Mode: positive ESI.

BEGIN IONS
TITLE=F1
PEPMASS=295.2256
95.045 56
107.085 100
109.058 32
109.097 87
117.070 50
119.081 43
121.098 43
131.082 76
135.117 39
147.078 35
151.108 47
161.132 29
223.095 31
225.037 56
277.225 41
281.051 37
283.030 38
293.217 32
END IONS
Ion formula C18H31O3+; adduct and structure open. Eluted at 410 s.

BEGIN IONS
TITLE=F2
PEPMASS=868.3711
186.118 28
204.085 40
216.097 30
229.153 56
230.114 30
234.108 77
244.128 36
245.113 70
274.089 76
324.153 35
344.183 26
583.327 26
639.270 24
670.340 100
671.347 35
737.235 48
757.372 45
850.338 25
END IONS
Not annotated. Eluted at 402 s.

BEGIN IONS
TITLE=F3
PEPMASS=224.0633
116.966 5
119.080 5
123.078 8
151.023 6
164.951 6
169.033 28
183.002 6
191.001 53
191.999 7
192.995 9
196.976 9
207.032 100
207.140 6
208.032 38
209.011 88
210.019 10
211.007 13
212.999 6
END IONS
Likely metal adduct ion. Eluted at 399 s.

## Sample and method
MS platform: maXis
Run type: blank
Method: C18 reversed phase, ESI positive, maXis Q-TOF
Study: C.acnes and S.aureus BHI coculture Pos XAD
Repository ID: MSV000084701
